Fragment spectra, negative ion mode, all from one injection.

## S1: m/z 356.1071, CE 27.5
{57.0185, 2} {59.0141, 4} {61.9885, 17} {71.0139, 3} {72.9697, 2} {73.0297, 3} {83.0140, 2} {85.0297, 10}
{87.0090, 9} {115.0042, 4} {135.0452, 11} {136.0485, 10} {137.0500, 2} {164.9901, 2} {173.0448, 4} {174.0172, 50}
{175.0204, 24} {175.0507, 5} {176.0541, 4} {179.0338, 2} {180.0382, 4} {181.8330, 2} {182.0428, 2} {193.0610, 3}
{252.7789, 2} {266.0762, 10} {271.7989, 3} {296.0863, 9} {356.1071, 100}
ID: Precursor loses C2H4O2 to 296.0863. Low-mass fragments fit 115.0042 C4H3O4-, 87.0090 C3H3O3-, 85.0297 C4H5O2-, 73.0297 C3H5O2-, 71.0139 C3H3O2-, 59.0141 C2H3O2-.

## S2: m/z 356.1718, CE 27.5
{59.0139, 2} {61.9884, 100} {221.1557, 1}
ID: Best ion formula, uncertain: C17H26NO7-.

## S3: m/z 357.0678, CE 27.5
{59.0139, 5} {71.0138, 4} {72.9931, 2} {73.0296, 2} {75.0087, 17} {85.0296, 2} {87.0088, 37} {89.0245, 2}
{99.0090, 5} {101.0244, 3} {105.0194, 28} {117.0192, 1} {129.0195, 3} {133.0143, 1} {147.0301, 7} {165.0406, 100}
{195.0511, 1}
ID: Candidate ion formulas, none certain: C11H17O13- 0.79; C12H21O8S2- 0.17. Under C11H17O13-: peaks explained: 165.0406 C5H9O6-, 147.0301 C5H7O5-, 105.0194 C3H5O4-, 99.0090 C4H3O3-, 87.0088 C3H3O3-, 75.0087 C2H3O3-, 71.0138 C3H3O2-, 59.0139 C2H3O2-.

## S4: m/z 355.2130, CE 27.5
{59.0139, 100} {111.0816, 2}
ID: Best ion formula, uncertain: C19H31O6-.
Peak formulas, by exact mass: 59.0139 C2H3O2-

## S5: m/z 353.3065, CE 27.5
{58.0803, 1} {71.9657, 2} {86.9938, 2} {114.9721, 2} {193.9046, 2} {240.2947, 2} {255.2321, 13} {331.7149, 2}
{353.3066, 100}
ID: C22H41O3-; most likely C22H42O3 as [M-H]-. No structure assigned.

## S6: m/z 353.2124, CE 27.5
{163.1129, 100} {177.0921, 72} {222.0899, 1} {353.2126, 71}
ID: C23H29O3-; most likely C23H30O3 as [M-H]-. No structure assigned.
Peak formulas, by exact mass: 163.1129 C11H15O- (C12H14O2 lost); 177.0921 C11H13O2- (C12H16O lost); 353.2126 C23H29O3- (precursor)
Candidates for C23H30O3 [M-H]-, with the chance of each: Cc1cc(C(C)(C)C)cc(Cc2cc(C(C)(C)C)cc(C=O)c2O)c1O: 37%; something else: 63%

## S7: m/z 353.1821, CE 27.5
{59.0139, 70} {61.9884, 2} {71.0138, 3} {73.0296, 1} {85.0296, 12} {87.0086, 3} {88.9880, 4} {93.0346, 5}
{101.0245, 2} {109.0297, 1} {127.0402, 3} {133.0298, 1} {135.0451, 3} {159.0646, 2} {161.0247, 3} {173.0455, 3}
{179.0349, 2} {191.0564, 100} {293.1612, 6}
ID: Best ion formula, uncertain: C15H29O9-.
Peak formulas, by exact mass: 59.0139 C2H3O2-; 85.0296 C4H5O2-; 88.9880 C2HO4-; 93.0346 C6H5O-; 191.0564 C7H11O6- (C8H18O3 lost); 293.1612 C13H25O7- (C2H4O2 lost)

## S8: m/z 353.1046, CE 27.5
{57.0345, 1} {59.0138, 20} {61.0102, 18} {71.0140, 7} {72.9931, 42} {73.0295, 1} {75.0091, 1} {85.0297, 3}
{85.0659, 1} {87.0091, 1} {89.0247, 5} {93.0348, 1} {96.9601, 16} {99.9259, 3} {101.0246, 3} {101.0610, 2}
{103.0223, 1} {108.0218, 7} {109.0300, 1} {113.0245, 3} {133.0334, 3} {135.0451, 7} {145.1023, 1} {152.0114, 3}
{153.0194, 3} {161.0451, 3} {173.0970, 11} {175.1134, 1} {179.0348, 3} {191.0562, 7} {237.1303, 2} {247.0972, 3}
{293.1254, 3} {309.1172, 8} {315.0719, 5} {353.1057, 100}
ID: Low-mass fragments fit 113.0245 C5H5O3-, 101.0246 C4H5O3-, 89.0247 C3H5O3-, 85.0297 C4H5O2-, 72.9931 C2HO3-, 71.0140 C3H3O2-, 59.0138 C2H3O2-.

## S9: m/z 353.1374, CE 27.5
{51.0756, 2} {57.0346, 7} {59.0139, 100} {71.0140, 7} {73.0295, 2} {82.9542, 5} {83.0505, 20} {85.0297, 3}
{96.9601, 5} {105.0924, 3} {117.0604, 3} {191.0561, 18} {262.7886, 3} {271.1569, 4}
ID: Candidate ion formulas, none certain: C14H26O8P- 0.83. Under C14H26O8P-: main product ions: 83.0505 C5H7O-, 71.0140 C3H3O2-, 59.0139 C2H3O2-, 57.0346 C3H5O-.

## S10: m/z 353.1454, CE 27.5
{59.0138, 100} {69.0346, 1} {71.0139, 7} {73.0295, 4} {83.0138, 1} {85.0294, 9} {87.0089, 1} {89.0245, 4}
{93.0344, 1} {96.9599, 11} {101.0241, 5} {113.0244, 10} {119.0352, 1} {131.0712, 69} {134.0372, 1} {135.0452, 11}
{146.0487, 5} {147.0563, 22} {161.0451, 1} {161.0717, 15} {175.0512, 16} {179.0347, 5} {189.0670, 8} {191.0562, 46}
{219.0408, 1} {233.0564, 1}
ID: C14H25O10-; most likely C12H22O8 as [M+CH3COO]-. No structure assigned.
Peak formulas, by exact mass: 59.0138 C2H3O2-; 71.0139 C3H3O2-; 85.0294 C4H5O2-; 101.0241 C4H5O3-; 113.0244 C5H5O3-; 131.0712 C6H11O3-; 135.0452 C8H7O2-; 179.0347 C9H7O4- (C5H18O6 lost); 191.0562 C7H11O6- (C7H14O4 lost)

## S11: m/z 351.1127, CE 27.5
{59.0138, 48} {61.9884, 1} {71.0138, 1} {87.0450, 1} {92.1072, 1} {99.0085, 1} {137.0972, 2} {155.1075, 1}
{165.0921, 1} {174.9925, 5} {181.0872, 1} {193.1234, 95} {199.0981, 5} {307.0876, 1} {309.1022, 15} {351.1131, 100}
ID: Precursor loses C2H2O to 309.1022. Low-mass fragments fit 59.0138 C2H3O2-. Candidate ion formulas, none certain: C15H19N4O4S- 0.20.

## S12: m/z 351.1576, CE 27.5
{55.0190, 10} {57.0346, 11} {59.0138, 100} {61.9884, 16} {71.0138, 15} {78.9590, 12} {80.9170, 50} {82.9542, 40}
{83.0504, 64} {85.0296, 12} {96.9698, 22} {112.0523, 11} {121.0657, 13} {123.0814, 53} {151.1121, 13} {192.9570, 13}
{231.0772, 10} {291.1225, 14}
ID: Low-mass fragments fit 123.0814 C8H11O-, 121.0657 C8H9O-, 112.0523 C4H6N3O-, 85.0296 C4H5O2-, 83.0504 C5H7O-, 71.0138 C3H3O2-, 59.0138 C2H3O2-, 57.0346 C3H5O-, 55.0190 C3H3O-.

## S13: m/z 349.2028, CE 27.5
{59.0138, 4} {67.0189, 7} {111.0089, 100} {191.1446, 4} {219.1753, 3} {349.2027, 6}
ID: Best ion formula, uncertain: C20H29O5-.
Peak formulas, by exact mass: 59.0138 C2H3O2-; 67.0189 C4H3O-; 111.0089 C5H3O3-; 349.2027 C20H29O5- (precursor)

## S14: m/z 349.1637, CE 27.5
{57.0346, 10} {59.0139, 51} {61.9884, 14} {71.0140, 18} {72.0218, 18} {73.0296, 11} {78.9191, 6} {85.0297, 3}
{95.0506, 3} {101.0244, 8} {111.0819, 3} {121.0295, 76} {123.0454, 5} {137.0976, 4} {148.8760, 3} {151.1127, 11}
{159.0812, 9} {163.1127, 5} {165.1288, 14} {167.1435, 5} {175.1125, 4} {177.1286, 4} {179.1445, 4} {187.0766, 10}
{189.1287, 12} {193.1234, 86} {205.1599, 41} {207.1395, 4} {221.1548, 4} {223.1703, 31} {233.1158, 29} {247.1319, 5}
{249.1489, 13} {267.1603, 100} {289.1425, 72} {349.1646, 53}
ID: Precursor loses C2H4O2 to 289.1425. Low-mass fragments fit 165.1288 C11H17O-, 163.1127 C11H15O-, 151.1127 C10H15O-, 101.0244 C4H5O3-, 73.0296 C3H5O2-, 71.0140 C3H3O2-, 59.0139 C2H3O2-, 57.0346 C3H5O-.

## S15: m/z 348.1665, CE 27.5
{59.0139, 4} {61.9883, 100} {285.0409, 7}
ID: Best ion formula, uncertain: C15H26NO8-.

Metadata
Source given for the study: Illicium henryi
Mass spectrometer: Q Exactive
Dataset: Reference metabolome of Illicium henryi, several tissues, redundant spectra removed
